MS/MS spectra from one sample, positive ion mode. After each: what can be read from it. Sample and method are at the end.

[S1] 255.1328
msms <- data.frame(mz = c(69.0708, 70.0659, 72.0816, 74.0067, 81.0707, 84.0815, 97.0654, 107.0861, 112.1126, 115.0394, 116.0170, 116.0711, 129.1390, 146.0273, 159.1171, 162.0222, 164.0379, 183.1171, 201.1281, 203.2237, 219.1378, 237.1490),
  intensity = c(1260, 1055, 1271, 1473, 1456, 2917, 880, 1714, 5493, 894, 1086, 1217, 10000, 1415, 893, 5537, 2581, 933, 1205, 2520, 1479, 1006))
Best ion formula, uncertain: C12H19N2O4+. A better scan would help confirm this. tR 9.4 min.

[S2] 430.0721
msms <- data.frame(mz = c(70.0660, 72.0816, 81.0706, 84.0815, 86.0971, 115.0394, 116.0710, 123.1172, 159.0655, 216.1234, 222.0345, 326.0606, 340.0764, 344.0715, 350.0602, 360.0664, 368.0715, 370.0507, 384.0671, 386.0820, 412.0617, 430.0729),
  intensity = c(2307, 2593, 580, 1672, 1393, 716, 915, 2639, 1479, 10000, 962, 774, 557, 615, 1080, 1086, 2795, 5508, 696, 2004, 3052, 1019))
Mass differences fit H2O to 412.0617. Fragments with one fitting formula: 123.1172 C9H15+, 116.0710 C5H10NO2+, 115.0394 C5H7O3+, 86.0971 C5H12N+, 84.0815 C5H10N+, 81.0706 C6H9+, 72.0816 C4H10N+, 70.0660 C4H8N+. Often a marker: 84.0815 (lysine or pipecolate immonium), 70.0660 (proline immonium); isomers are possible. tR 9.4 min.

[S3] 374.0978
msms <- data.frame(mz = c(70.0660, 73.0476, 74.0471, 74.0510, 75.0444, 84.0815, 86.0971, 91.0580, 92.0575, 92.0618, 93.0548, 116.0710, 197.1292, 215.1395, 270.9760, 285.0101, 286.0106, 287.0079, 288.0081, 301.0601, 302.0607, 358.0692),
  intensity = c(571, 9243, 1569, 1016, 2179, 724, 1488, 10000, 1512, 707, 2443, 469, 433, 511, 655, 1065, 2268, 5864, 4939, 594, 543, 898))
Fragments with one fitting formula: 93.0548 C3H9O3+, 86.0971 C5H12N+, 84.0815 C5H10N+, 75.0444 C3H7O2+, 70.0660 C4H8N+. tR 9.3 min.

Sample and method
Organism: Mus musculus
Mass spectrometer: Q-Exactive
Study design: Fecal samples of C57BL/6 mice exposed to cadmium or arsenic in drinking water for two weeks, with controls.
This injection: strain: C57BL/6; time: 2 weeks exposure; medium: drinking water; method: nanoLC Q-Exactive positive DDA; material: feces
Dataset: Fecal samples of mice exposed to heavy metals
